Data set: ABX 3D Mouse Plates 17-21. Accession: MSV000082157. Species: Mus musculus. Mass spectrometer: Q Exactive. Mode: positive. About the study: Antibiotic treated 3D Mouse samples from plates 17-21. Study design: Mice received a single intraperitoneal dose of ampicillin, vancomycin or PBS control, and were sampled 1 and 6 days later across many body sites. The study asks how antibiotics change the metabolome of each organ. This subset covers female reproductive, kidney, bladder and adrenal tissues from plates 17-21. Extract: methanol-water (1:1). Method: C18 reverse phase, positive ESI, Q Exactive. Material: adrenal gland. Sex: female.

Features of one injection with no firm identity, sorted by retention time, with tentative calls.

{"spectrum_id": "F1", "pepmass": 319.1400, "charge_state": "1+", "rt_s": 19, "moz": [70.0654, 84.0446, 93.0448, 110.0712, 136.0756, 156.0766, 271.3287, 277.9187, 301.1290, 319.1428], "rel_int": [0.364, 0.114, 0.050, 0.642, 0.205, 1.000, 0.057, 0.064, 0.103, 0.053], "ann": ["C4H8N+", "C4H6NO+", "C5H5N2+", "C5H8N3+", "C8H10NO+", "C6H10N3O2+", "", "", "C15H17N4O3+ (H2O lost)", "precursor"]}
Annotation: Likely YH dipeptide, NC(Cc1ccc(O)cc1)C(=O)NC(Cc1cnc[nH]1)C(=O)O or a close isomer (C15H18N4O4, [M+H]+).
Candidates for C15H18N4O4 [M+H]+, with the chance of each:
  YH dipeptide, NC(Cc1ccc(O)cc1)C(=O)NC(Cc1cnc[nH]1)C(=O)O, p=0.73
  not listed, p=0.27

{"spectrum_id": "F2", "pepmass": 304.1861, "charge_state": "1+", "rt_s": 32, "moz": [70.0652, 74.0603, 84.9225, 86.0964, 101.0710, 173.0905, 187.1441, 207.1654, 215.1389, 276.1477], "rel_int": [0.042, 0.071, 0.047, 0.559, 0.062, 0.052, 1.000, 0.044, 0.235, 0.047], "ann": ["C4H8N+", "C3H8NO+", "", "C5H12N+", "C4H9N2O+", "", "C9H19N2O2+", "", "C10H19N2O3+ (C3H7NO2 lost)", ""]}
Annotation: C13H26N3O5+; most likely C13H25N3O5 as [M+H]+. No structure assigned. Likely class: Polypeptides. A better scan would help confirm this.
Candidates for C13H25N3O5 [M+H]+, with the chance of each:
  Thr-Leu-Ala, CC(C)CC(NC(=O)C(N)C(C)O)C(=O)NC(C)C(=O)O, p=0.23
  Thr-Ile-Ala, CCC(C)C(NC(=O)C(N)C(C)O)C(=O)NC(C)C(=O)O, p=0.10
  not listed, p=0.67

{"spectrum_id": "F3", "pepmass": 459.3177, "charge_state": "1+", "rt_s": 206, "moz": [72.0810, 74.0603, 84.0443, 86.0965, 98.0605, 146.1177, 185.1649, 187.1442, 213.1605, 247.1644, 328.2271, 384.9992, 403.0277, 432.3246], "rel_int": [0.325, 0.241, 0.092, 1.000, 0.059, 0.905, 0.751, 0.222, 0.282, 0.716, 0.069, 0.060, 0.059, 0.070], "ann": ["C4H10N+", "C3H8NO+", "C4H6NO+", "C5H12N+", "C5H8NO+", "C7H16NO2+", "C10H21N2O+", "C9H19N2O2+", "C11H21N2O2+", "C11H23N2O4+", "C21H30NO2+", "", "", ""]}
Annotation: C22H43N4O6+; most likely C22H42N4O6 as [M+H]+. No structure assigned. Likely class: Polypeptides.

{"spectrum_id": "F4", "pepmass": 355.2841, "charge_state": "1+", "rt_s": 358, "moz": [55.0547, 67.0545, 69.0702, 81.0699, 83.0854, 93.0699, 95.0855, 97.1012, 107.0853, 109.1012, 121.1009, 263.2355, 337.2714, 355.2840], "rel_int": [0.441, 0.759, 0.668, 1.000, 0.560, 0.376, 0.939, 0.411, 0.255, 0.613, 0.332, 0.276, 0.359, 0.362], "ann": ["C4H7+", "C5H7+", "C5H9+", "C6H9+", "C6H11+", "C7H9+", "C7H11+", "C7H13+", "C8H11+", "C8H13+", "C9H13+", "", "", "precursor"]}
Annotation: C21H39O4+; most likely C21H38O4 as [M+H]+. No structure assigned.

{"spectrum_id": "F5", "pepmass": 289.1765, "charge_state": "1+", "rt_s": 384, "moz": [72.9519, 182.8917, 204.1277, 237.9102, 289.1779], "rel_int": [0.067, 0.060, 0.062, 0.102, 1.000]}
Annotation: The ion is C16H26NaO3+. This ion alone may not settle the call.

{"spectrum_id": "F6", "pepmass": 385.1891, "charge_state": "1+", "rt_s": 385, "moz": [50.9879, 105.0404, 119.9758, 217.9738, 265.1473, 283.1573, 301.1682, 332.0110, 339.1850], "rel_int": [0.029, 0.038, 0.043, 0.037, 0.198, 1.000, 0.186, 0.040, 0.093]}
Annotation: Formula candidates: C16H35O6P2+ 0.13.

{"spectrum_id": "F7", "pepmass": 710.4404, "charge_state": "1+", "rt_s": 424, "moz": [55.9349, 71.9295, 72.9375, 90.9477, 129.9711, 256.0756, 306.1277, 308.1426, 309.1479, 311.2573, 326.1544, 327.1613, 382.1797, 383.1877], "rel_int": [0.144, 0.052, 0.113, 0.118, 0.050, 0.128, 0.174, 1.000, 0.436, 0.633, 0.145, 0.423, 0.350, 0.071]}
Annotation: Formula candidates: C45H60NO6+ 0.31.

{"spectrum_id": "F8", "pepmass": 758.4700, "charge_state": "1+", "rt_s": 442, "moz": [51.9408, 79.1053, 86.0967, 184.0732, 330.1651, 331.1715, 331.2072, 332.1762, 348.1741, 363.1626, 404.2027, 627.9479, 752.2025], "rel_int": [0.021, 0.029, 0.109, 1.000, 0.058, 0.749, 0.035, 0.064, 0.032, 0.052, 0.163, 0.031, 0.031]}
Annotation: Formula candidates: C43H65N3NaO7+ 0.13. Low-mass fragments fit 86.0967 C5H12N+.

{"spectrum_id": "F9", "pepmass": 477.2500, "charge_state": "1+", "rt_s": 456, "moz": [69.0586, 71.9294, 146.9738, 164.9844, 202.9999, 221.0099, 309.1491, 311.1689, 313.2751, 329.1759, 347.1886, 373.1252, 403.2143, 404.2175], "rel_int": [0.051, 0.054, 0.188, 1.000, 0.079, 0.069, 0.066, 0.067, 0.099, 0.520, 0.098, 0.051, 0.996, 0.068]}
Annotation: Formula candidates: C25H38N2O5P+ 0.31.

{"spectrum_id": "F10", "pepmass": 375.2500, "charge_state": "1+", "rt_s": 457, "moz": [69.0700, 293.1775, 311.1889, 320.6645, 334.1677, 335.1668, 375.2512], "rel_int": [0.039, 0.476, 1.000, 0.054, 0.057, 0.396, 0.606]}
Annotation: The ion is C21H36NaO4+. This ion alone may not settle the call. Some main peaks are unassigned, so the spectrum may be mixed.

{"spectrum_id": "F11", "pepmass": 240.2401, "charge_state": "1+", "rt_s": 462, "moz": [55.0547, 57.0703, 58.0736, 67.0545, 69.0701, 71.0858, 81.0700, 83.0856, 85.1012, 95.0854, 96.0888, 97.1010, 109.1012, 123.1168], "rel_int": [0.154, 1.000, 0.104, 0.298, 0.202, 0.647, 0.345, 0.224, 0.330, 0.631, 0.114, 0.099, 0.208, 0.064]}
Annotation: C16H31O+; most likely C16H32O2 as [M+H-H2O]+. No structure assigned. What was isolated is the M+1 isotope of that ion.

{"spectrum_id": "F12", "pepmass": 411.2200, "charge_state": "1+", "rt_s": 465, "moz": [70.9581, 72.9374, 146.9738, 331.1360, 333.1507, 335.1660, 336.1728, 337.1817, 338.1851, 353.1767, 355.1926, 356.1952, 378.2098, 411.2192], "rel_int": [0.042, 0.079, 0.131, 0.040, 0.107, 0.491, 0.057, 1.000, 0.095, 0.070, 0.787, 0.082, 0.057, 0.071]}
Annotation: Formula candidates: C22H35O5S+ 0.20.

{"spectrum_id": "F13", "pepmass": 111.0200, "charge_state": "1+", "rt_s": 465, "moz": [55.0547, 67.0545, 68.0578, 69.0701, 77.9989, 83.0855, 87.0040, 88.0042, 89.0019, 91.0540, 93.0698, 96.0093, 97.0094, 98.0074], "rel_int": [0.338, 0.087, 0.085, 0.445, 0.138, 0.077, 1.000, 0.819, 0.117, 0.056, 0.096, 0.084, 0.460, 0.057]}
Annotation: No annotation.

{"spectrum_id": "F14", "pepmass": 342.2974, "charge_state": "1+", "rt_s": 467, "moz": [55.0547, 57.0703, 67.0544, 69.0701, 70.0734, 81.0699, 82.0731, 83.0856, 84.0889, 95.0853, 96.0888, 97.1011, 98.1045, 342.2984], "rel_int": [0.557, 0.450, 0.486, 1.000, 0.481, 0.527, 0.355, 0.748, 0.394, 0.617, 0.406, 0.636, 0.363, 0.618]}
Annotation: Low-mass fragments fit 97.1011 C7H13+, 95.0853 C7H11+, 83.0856 C6H11+, 81.0699 C6H9+, 69.0701 C5H9+, 67.0544 C5H7+, 57.0703 C4H9+, 55.0547 C4H7+.

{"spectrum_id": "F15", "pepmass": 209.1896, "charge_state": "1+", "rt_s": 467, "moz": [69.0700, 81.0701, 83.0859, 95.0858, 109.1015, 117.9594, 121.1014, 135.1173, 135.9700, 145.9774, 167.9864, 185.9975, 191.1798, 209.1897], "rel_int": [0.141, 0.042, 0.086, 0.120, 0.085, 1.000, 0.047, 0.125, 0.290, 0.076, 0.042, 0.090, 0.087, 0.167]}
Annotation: The ion is C14H25O+. Some main peaks are unassigned, so the spectrum may be mixed.
